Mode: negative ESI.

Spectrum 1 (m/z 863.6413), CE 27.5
135.045   2 | 161.024   5 C9H5O3- | 179.035   4 | 431.317   100 C27H43O4-
ID: Ion formula probably C54H87O8-.

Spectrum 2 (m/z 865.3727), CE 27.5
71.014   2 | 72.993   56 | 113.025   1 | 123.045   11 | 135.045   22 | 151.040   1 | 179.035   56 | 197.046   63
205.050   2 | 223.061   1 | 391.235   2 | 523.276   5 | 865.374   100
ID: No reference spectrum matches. No confident formula. Fragments with one fitting formula: 123.045 C7H7O2-, 72.993 C2HO3-.

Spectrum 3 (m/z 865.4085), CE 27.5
71.014   39 C3H3O2- | 73.029   100 C3H5O2- | 83.014   20 C4H3O2- | 85.029   8 C4H5O2- | 89.024   16 C3H5O3- | 99.009   3 | 101.024   85 C4H5O3- | 113.024   33 C5H5O3-
119.035   8 C4H7O4- | 125.025   2 | 131.035   8 C5H7O4- | 143.035   7 C6H7O4- | 149.045   20 C5H9O5- | 155.035   2 | 161.045   36 C6H9O5- | 203.057   2
221.067   26 C8H13O7- | 277.166   10 C13H25O6- | 409.208   54 C18H33O10-
ID: Ion formula probably C40H65O20-.

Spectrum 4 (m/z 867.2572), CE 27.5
268.038   15 C15H8O5-• | 283.061   100 C16H11O5- | 705.203   5 C33H37O17- (C6H10O5 lost) | 723.216   5 C33H39O18- (C6H8O4 lost) | 747.214   7 C35H39O18- (C4H8O4 lost) | 765.225   14 C35H41O19- (C4H6O3 lost) | 807.237   3
ID: Ion formula probably C39H47O22-.

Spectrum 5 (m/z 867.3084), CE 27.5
68.998   4 C3HO2- | 138.032   6 C7H6O3-• | 153.019   2 C7H5O4- | 153.056   21 C8H9O3- | 161.024   2 C9H5O3- | 165.019   10 C8H5O4- | 166.027   2 | 176.011   12
178.027   3 | 179.035   2 C9H7O4- | 180.043   20 C9H8O4-• | 181.050   9 C9H9O4- | 191.035   15 C10H7O4- | 192.043   8 C10H8O4-• | 193.014   9 C9H5O5- | 193.051   7 C10H9O4-
195.066   20 C10H11O4- | 205.051   2 C11H9O4- | 207.066   34 C11H11O4- | 208.038   31 C10H8O5-• | 209.044   2 | 209.082   3 C11H13O4- | 219.068   2 | 223.061   29 C11H11O5-
238.783   1 | 270.934   2 | 282.040   1 | 283.061   3 C16H11O5- | 327.218   2 C18H31O5- | 340.212   2 | 625.266   2 C34H41O11- | 637.400   2
640.220   7 C26H40O18-• | 641.228   3 C26H41O18- | 776.880   2 | 867.308   100 C44H51O18- precursor
ID: Ion C44H51O18-, likely [M-H]- of C44H52O18; structure open.
Candidates for C44H52O18 [M-H]-, with the chance of each: COc1cc(C(=O)C(CO)Oc2c(OC)cc(C3OCC4C(c5cc(OC)c(OC(CO)C(O)c6cc(OC)c(O)c(OC)c6)c(OC)c5)OCC34)cc2OC)cc(OC)c1O (in silico) (11%) | something else (89%)

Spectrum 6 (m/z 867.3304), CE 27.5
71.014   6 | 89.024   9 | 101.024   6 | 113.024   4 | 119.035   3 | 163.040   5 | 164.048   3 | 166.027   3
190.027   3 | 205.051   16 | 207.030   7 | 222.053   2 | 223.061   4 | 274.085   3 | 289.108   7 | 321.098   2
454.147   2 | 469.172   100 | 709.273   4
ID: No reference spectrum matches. No confident formula. Fragments with one fitting formula: 101.024 C4H5O3-, 89.024 C3H5O3-, 71.014 C3H3O2-.

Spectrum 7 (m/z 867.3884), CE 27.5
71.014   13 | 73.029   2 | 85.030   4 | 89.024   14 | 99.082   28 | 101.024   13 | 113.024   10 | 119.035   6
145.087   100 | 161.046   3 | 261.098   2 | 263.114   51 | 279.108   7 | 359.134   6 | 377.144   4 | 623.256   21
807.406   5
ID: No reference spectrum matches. No confident formula. Fragments with one fitting formula: 145.087 C7H13O3-, 119.035 C4H7O4-, 113.024 C5H5O3-, 101.024 C4H5O3-, 99.082 C6H11O-, 89.024 C3H5O3-, 71.014 C3H3O2-.

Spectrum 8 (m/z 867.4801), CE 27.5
78.959   19 O3P- | 96.970   3 | 152.996   100 C3H6O5P- | 171.007   4 | 433.237   51 C21H38O7P-
ID: Ion formula probably C42H77O14P2-.

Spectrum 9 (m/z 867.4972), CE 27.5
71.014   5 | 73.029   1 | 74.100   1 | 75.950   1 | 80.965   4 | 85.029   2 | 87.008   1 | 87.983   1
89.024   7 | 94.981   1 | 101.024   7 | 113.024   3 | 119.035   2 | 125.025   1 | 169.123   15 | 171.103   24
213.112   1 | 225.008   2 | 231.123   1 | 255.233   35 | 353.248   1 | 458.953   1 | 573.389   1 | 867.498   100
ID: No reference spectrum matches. No confident formula. Fragments with one fitting formula: 171.103 C9H15O3-, 169.123 C10H17O2-, 113.024 C5H5O3-, 101.024 C4H5O3-, 89.024 C3H5O3-, 71.014 C3H3O2-.

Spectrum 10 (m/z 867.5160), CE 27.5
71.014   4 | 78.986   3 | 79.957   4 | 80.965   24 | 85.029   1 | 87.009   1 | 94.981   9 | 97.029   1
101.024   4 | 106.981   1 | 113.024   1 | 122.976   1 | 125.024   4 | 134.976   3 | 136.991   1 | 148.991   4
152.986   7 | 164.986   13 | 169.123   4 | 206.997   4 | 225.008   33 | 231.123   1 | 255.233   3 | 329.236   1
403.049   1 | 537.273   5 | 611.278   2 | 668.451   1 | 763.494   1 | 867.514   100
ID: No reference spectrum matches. No confident formula. Fragments with one fitting formula: 169.123 C10H17O2-, 125.024 C6H5O3-, 101.024 C4H5O3-, 71.014 C3H3O2-.

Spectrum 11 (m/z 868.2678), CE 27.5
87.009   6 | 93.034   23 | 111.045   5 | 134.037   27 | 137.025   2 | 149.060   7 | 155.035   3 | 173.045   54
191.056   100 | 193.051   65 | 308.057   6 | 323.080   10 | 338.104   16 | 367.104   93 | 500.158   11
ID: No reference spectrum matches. No confident formula. Fragments with one fitting formula: 111.045 C6H7O2-, 93.034 C6H5O-, 87.009 C3H3O3-.

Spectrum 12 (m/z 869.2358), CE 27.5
135.045   4 C8H7O2- | 161.024   4 C9H5O3- | 179.035   17 C9H7O4- | 191.056   100 C7H11O6- | 353.088   10 C16H17O9- | 395.099   14 C18H19O10- | 425.109   7 C19H21O11- | 455.120   19 C20H23O12-
515.141   19 C22H27O14-
ID: Ion formula probably C38H45O23-.

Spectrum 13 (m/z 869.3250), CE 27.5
68.998   6 C3HO2- | 138.032   6 C7H6O3-• | 139.040   3 C7H7O3- | 153.019   6 C7H5O4- | 153.056   18 C8H9O3- | 164.048   2 | 165.019   10 C8H5O4- | 168.043   2
176.012   12 | 177.056   2 C10H9O3- | 178.027   3 | 179.035   6 C9H7O4- | 180.043   19 C9H8O4-• | 191.035   16 C10H7O4- | 192.043   10 C10H8O4-• | 193.014   9 C9H5O5-
193.050   10 C10H9O4- | 194.057   3 | 194.933   1 | 195.066   14 C10H11O4- | 207.067   41 C11H11O4- | 208.038   23 C10H8O5-• | 210.052   2 | 222.090   2
223.061   30 C11H11O5- | 224.066   1 | 225.075   2 | 402.995   2 | 519.374   1 | 586.896   2 | 642.228   6 | 667.519   2
839.300   2 | 851.312   3 C44H51O17- (H2O lost) | 864.533   2 | 869.323   100 C44H53O18- precursor
ID: Ion formula probably C44H53O18-.

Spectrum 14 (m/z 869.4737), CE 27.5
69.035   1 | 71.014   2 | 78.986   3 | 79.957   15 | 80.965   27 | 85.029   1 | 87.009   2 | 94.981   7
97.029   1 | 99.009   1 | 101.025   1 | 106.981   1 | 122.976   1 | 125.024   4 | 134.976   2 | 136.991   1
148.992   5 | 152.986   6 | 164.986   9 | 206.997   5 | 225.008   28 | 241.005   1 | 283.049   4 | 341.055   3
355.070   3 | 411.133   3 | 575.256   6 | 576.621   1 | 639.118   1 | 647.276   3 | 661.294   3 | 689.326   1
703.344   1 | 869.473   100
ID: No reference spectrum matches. No confident formula. Fragments with one fitting formula: 87.009 C3H3O3-, 71.014 C3H3O2-.

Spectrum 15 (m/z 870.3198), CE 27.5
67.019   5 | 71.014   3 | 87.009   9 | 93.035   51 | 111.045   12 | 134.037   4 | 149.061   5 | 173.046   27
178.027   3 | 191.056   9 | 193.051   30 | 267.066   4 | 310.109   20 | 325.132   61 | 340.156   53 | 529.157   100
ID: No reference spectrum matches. No confident formula. Fragments with one fitting formula: 111.045 C6H7O2-, 93.035 C6H5O-, 87.009 C3H3O3-, 67.019 C4H3O-.

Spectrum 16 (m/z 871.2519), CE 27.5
71.014   5 C3H3O2- | 72.993   29 C2HO3- | 75.009   4 C2H3O3- | 85.029   7 C4H5O2- | 95.014   3 | 99.009   4 | 113.024   21 C5H5O3- | 119.050   11 C8H7O-
123.045   6 C7H7O2- | 135.045   11 C8H7O2- | 145.029   9 C9H5O2- | 163.040   31 C9H7O3- | 173.046   3 | 179.035   35 C9H7O4- | 191.056   6 C7H11O6- | 197.046   76 C9H9O5-
237.077   4 | 249.062   20 C9H13O8- | 267.072   59 C9H15O9- | 359.100   12 C15H19O10- | 413.109   100 C18H21O11- | 457.136   80 C20H25O12- | 871.246   6 C38H47O23- precursor
ID: Ion formula probably C38H47O23-.

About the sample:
Species named by the depositors: Coptis chinensis
Acquired on: Q Exactive
Dataset: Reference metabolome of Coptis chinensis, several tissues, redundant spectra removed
